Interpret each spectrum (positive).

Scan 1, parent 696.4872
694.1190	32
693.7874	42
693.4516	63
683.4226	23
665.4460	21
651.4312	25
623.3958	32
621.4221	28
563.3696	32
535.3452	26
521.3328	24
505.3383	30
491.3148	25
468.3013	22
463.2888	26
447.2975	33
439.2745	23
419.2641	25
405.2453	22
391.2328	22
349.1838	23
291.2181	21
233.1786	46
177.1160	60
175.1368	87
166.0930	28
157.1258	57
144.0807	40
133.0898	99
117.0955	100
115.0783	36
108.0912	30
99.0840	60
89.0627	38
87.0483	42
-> Precursor loses CH5N to 665.4460, C2H7N to 651.4312. No confident formula. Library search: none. Eluted at 9.3 min.

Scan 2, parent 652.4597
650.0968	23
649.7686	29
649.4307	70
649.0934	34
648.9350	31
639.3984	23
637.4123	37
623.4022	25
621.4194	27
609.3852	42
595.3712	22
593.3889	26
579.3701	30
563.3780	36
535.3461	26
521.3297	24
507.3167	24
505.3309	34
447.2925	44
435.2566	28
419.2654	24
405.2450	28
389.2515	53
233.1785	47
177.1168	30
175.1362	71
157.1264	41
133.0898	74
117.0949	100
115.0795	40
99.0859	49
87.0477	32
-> Precursor loses CH5N to 621.4194, C3H9N to 593.3889. No confident formula. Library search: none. Eluted at 9.4 min.

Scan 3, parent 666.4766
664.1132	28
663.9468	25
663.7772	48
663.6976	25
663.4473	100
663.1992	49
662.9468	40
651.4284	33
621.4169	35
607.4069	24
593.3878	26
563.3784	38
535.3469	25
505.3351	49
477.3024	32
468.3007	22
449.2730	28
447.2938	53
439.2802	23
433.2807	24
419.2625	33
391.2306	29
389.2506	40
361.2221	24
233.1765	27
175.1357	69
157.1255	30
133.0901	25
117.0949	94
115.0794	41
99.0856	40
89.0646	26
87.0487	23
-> Precursor loses C2H7N to 621.4169, C3H9N to 607.4069. No confident formula. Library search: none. Eluted at 10.0 min.

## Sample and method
Organism: Mus musculus
Acquired on: impact
Run details: health: Chagas disease (infected); treatment: Trypanosoma cruzi infection (CL+Luc); time: day 0 post-infection; extract: 50% methanol; latitude and longitude as deposited: 32.84 N, 117.26 W; material: feces; infection phase: pre; method: LC-MS C18 positive ESI, maXis Impact
Accession: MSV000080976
